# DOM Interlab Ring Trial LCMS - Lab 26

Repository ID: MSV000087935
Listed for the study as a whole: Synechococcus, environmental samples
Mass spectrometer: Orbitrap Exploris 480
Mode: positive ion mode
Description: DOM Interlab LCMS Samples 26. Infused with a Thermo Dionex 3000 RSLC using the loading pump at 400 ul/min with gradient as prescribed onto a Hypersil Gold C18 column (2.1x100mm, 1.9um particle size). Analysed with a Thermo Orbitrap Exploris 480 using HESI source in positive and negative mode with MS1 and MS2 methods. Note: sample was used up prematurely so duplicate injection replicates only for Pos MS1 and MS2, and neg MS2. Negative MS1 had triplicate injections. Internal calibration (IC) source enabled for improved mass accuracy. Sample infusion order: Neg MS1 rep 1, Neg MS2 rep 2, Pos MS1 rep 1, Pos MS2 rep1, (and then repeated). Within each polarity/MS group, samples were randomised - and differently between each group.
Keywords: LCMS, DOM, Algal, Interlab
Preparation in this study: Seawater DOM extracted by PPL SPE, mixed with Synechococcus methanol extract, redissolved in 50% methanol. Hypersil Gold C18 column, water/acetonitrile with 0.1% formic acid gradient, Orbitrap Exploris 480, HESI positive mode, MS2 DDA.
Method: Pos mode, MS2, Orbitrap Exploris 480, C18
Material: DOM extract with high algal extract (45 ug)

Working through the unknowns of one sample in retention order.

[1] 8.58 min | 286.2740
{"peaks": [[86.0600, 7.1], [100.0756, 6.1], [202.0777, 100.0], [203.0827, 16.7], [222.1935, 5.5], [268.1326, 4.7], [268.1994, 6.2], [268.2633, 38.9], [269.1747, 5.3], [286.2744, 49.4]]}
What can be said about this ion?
Likely formula C17H35NO2 ([M+H]+, ion C17H36NO2+).

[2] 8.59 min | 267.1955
{"peaks": [[81.0699, 10.3, "C6H9+"], [95.0855, 15.9, "C7H11+"], [109.1012, 10.9, "C8H13+"], [123.0804, 12.4], [147.1167, 9.3, "C11H15+"], [202.0777, 37.9], [239.2005, 29.1, "C15H27O2+"], [249.1483, 8.7], [249.1848, 24.8, "C16H25O2+"], [267.1952, 100.0, "precursor"]]}
What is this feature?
Ion formula C16H27O3+; adduct and structure open. This scan alone may not settle the call.

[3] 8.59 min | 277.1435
{"peaks": [[93.0698, 15.4, "C7H9+"], [95.0856, 13.2, "C7H11+"], [107.0854, 17.2, "C8H11+"], [109.1011, 13.7, "C8H13+"], [121.1012, 14.8], [123.0804, 17.7], [135.1170, 23.0, "C10H15+"], [149.0233, 33.9, "C8H5O3+"], [202.0777, 100.0], [277.1422, 80.1, "precursor"]]}
Identity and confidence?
Likely formula C16H20O4 ([M+H]+, ion C16H21O4+).

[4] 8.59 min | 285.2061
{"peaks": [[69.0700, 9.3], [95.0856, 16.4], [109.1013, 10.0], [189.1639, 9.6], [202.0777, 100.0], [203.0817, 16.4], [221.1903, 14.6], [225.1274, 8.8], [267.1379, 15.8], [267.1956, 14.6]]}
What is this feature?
Ion formula probably C16H29O4+.

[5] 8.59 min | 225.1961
{"peaks": [[95.0855, 12.0, "C7H11+"], [109.1010, 15.1, "C8H13+"], [121.1011, 11.0], [151.1118, 9.9, "C10H15O+"], [165.0912, 10.3], [182.1903, 11.3, "C12H24N+"], [193.1226, 14.7], [202.0777, 59.0], [207.1379, 25.2], [225.1960, 100.0, "precursor"]]}
Annotation?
Ion formula probably C13H25N2O+. This ion alone may not settle the call.

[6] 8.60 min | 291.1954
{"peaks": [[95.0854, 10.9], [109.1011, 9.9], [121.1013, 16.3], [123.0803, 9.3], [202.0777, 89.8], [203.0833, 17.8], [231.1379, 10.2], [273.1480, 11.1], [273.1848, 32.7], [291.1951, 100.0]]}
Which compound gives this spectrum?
Ion formula C18H27O3+; adduct and structure open.

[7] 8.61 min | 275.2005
{"peaks": [[133.1011, 13.7, "C10H13+"], [159.1169, 14.7, "C12H15+"], [173.1326, 18.5, "C13H17+"], [202.0777, 98.7], [203.0824, 15.5], [229.1583, 14.2, "C16H21O+"], [233.1536, 34.0, "C15H21O2+"], [257.1536, 16.0], [257.1897, 20.2, "C18H25O+"], [275.2004, 100.0, "precursor"]]}
Annotation?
Likely formula C18H26O2 ([M+H]+, ion C18H27O2+).

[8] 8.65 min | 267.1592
{"peaks": [[109.0649, 18.8, "C7H9O+"], [109.1011, 18.8, "C8H13+"], [121.1012, 20.7], [123.0805, 24.9], [202.0777, 100.0], [203.0822, 17.6], [235.1330, 24.7, "C14H19O3+"], [249.1487, 22.3, "C15H21O3+"], [249.1844, 27.7], [267.1587, 52.5, "precursor"]]}
Annotation?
Likely formula C15H22O4 ([M+H]+, ion C15H23O4+).

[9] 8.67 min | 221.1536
{"peaks": [[95.0491, 28.2, "C6H7O+"], [119.0855, 13.9, "C9H11+"], [147.1169, 13.5, "C11H15+"], [161.0962, 15.0, "C11H13O+"], [161.1324, 18.4, "C12H17+"], [175.1482, 17.4, "C13H19+"], [185.1323, 11.0, "C14H17+"], [202.0777, 58.5], [203.1432, 21.7, "C14H19O+"], [221.1535, 100.0, "precursor"]]}
Which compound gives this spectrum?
Ion formula C14H21O2+; adduct and structure open.

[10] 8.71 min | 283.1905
{"peaks": [[95.0856, 28.6, "C7H11+"], [181.1585, 22.1, "C12H21O+"], [195.1743, 29.9, "C13H23O+"], [202.0777, 100.0], [203.0842, 22.2], [223.1694, 24.3, "C14H23O2+"], [251.1644, 38.3, "C15H23O3+"], [265.1801, 20.4, "C16H25O3+"], [269.1747, 69.4, "C15H25O4+"], [283.1901, 21.5, "precursor"]]}
What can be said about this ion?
Likely formula C16H26O4 ([M+H]+, ion C16H27O4+).

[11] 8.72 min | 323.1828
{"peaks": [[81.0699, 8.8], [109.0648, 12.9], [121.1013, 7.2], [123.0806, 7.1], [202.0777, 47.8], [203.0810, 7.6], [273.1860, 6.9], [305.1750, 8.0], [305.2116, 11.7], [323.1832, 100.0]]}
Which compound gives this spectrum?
Ion formula C16H28NaO5+; adduct and structure open. This ion alone may not settle the call.

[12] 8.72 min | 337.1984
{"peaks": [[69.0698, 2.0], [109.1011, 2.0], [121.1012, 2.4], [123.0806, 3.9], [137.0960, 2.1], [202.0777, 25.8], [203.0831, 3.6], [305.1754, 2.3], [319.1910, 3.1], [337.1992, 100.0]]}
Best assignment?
Ion formula probably C17H30NaO5+.

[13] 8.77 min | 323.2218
{"peaks": [[81.0698, 27.0, "C6H9+"], [109.0647, 23.3, "C7H9O+"], [121.1010, 14.9], [202.0777, 100.0], [217.1587, 25.6, "C15H21O+"], [273.1851, 34.0, "C18H25O2+"], [291.1950, 33.9, "C18H27O3+"], [305.1933, 21.6], [305.2116, 33.8, "C19H29O3+"], [323.2226, 80.3, "precursor"]]}
Which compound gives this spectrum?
Ion formula probably C19H31O4+. This scan alone may not settle the call.

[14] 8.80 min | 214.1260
{"peaks": [[57.0335, 44.1, "C3H5O+"], [81.0699, 28.6, "C6H9+"], [95.0855, 25.2, "C7H11+"], [102.0008, 48.1, "C3H4NOS+"], [137.1326, 54.0, "C10H17+"], [147.1169, 31.3, "C11H15+"], [165.1275, 16.4, "C11H17O+"], [183.1381, 16.6], [201.1486, 100.0], [202.0777, 22.3]]}
What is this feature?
Likely formula C11H19NOS ([M+H]+, ion C11H20NOS+).

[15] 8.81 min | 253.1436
{"peaks": [[81.0697, 8.6, "C6H9+"], [95.0855, 12.5, "C7H11+"], [109.1011, 10.1, "C8H13+"], [179.1067, 8.5, "C11H15O2+"], [197.1172, 13.5, "C11H17O3+"], [202.0777, 46.0], [203.0810, 8.7], [225.1484, 36.1, "C13H21O3+"], [235.1688, 13.3], [253.1433, 100.0, "precursor"]]}
Best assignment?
Likely formula C14H20O4 ([M+H]+, ion C14H21O4+).

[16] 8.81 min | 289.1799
{"peaks": [[95.0855, 9.4, "C7H11+"], [147.1170, 8.8, "C11H15+"], [151.0752, 17.9, "C9H11O2+"], [202.0777, 62.1], [203.0815, 11.4], [229.1220, 9.9, "C15H17O2+"], [231.1378, 18.4, "C15H19O2+"], [243.1749, 9.2, "C17H23O+"], [271.1694, 17.6, "C18H23O2+"], [289.1792, 100.0, "precursor"]]}
Which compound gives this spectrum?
Likely formula C18H24O3 ([M+H]+, ion C18H25O3+).

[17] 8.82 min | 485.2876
{"peaks": [[57.0699, 4.7, "C4H9+"], [71.0854, 5.9, "C5H11+"], [85.1012, 4.1, "C6H13+"], [95.0855, 4.6, "C7H11+"], [98.9843, 3.4], [155.0103, 7.9, "C3H8O5P+"], [202.0777, 32.0], [203.0834, 4.5], [313.2737, 100.0, "C19H37O3+"], [449.2665, 5.5, "C22H42O7P+"]]}
Which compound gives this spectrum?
Tentatively the lipid LPG 16:0 (C22H45O9P, [M+H]+).

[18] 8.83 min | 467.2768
{"peaks": [[57.0699, 9.6, "C4H9+"], [71.0855, 11.6, "C5H11+"], [81.0698, 7.9, "C6H9+"], [95.0855, 11.5, "C7H11+"], [109.1013, 9.3, "C8H13+"], [155.0104, 43.0, "C3H8O5P+"], [202.0777, 52.7], [203.0818, 8.9], [313.2739, 100.0, "C19H37O3+"], [449.2676, 14.5]]}
Identity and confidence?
Ion formula probably C22H44O8P+.

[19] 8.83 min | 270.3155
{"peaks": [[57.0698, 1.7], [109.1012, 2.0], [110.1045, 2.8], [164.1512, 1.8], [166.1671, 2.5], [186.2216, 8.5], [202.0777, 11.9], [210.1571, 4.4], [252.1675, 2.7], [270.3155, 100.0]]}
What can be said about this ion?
Ion formula probably C18H40N+.

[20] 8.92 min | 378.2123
{"peaks": [[71.0493, 5.6, "C4H7O+"], [97.0648, 10.3, "C6H9O+"], [99.0442, 9.0, "C5H7O2+"], [101.0598, 6.0, "C5H9O2+"], [111.0805, 6.2, "C7H11O+"], [113.0598, 6.2, "C6H9O2+"], [136.0761, 7.0], [141.0911, 5.7, "C8H13O2+"], [202.0777, 100.0], [203.0851, 16.4]]}
Identity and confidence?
Ion formula probably C17H32NO8+.
Structure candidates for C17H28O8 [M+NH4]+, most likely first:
  C(OCC(COCC1CO1)(COCC1CO1)COCC1CO1)C1CO1 (0.19)
  something else (0.81)

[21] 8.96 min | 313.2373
{"peaks": [[57.0699, 20.7, "C4H9+"], [71.0855, 24.4, "C5H11+"], [83.0855, 23.2, "C6H11+"], [85.1012, 18.6, "C6H13+"], [95.0855, 29.4, "C7H11+"], [109.1011, 49.5, "C8H13+"], [123.1167, 20.8, "C9H15+"], [202.0777, 100.0], [203.0827, 20.2], [231.2108, 17.6, "C17H27+"]]}
What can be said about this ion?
Likely formula C18H32O4 ([M+H]+, ion C18H33O4+).

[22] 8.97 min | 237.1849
{"peaks": [[81.0699, 32.3, "C6H9+"], [95.0855, 41.3, "C7H11+"], [107.0855, 23.7, "C8H11+"], [109.1012, 29.7, "C8H13+"], [121.1012, 37.2], [125.0597, 33.1, "C7H9O2+"], [135.1168, 23.5, "C10H15+"], [202.0777, 74.3], [219.1743, 31.0, "C15H23O+"], [237.1850, 100.0, "precursor"]]}
Best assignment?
Likely formula C15H24O2 ([M+H]+, ion C15H25O2+).

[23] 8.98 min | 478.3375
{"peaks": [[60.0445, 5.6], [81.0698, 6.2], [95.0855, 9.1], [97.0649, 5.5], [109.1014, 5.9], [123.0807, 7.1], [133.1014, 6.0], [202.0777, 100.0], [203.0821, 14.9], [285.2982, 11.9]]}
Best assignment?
Fragments with one fitting formula: 133.1014 C10H13+, 109.1014 C8H13+, 97.0649 C6H9O+, 95.0855 C7H11+, 81.0698 C6H9+, 60.0445 C2H6NO+.

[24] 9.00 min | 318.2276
{"peaks": [[95.0855, 19.1, "C7H11+"], [173.1324, 40.4, "C13H17+"], [191.1431, 60.9, "C13H19O+"], [202.0777, 100.0], [203.0831, 18.3], [223.1692, 93.0, "C14H23O2+"], [251.1637, 11.9, "C15H23O3+"], [269.1749, 27.1, "C15H25O4+"], [286.1802, 65.7], [301.2011, 13.2, "C16H29O5+"]]}
Which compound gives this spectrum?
Ion formula probably C16H32NO5+.

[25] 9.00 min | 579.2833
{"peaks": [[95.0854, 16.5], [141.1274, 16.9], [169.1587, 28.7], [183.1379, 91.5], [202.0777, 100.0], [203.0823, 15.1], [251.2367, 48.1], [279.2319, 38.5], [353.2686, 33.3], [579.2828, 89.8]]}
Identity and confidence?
Ranked ion formulas (unconfirmed): C27H47O11S+ (96% of fragment height). If right, neutral C27H46O11S, [M+H]+. Under C27H47O11S+: assigned ions: 353.2686 C21H37O4+, 279.2319 C18H31O2+, 251.2367 C17H31O+, 183.1379 C11H19O2+, 169.1587 C11H21O+, 141.1274 C9H17O+, 95.0854 C7H11+.

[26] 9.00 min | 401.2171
{"peaks": [[109.1012, 5.4, "C8H13+"], [111.0441, 9.8, "C6H7O2+"], [123.0806, 6.4], [129.0546, 7.6, "C6H9O3+"], [133.1011, 6.3, "C10H13+"], [201.1122, 24.7, "C10H17O4+"], [202.0777, 100.0], [203.0834, 16.2], [355.1881, 4.9], [383.2211, 10.3]]}
Identity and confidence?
Ion formula probably C20H33O8+.
Structure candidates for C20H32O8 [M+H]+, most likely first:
  (AA-BD)2 cylic, O=C1CCCCC(=O)OCCCCOC(=O)CCCCC(=O)OCCCCO1 (0.43)
  something else (0.57)

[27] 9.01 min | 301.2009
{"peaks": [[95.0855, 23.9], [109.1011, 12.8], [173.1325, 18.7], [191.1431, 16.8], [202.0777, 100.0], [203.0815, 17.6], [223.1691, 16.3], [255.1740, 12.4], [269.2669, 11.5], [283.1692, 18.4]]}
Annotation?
Ion formula C16H29O5+; adduct and structure open. This scan alone may not settle the call.

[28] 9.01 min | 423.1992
{"peaks": [[107.0858, 5.7, "C8H11+"], [109.1014, 7.2, "C8H13+"], [123.0805, 5.1], [135.0804, 6.1, "C9H11O+"], [147.1048, 4.7], [163.1123, 4.8, "C11H15O+"], [202.0777, 100.0], [203.0811, 20.3], [377.2104, 4.8], [423.2012, 37.9, "precursor"]]}
Best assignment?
Ion formula probably C20H32NaO8+. The call may need more than this one scan.

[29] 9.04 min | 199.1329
{"peaks": [[69.0699, 17.8, "C5H9+"], [74.0964, 100.0], [93.0699, 21.9, "C7H9+"], [100.0757, 32.2], [121.1012, 39.3], [131.0855, 23.8, "C10H11+"], [149.0963, 42.7, "C10H13O+"], [167.1069, 25.1, "C10H15O2+"], [171.1170, 23.6], [181.1224, 49.9, "C11H17O2+"]]}
Best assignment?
Likely formula C11H18O3 ([M+H]+, ion C11H19O3+).

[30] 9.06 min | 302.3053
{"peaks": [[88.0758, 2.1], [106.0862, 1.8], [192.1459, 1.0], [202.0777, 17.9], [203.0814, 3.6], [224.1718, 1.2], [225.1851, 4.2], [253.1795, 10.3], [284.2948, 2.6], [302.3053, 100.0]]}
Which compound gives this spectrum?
Ion formula probably C18H40NO2+.
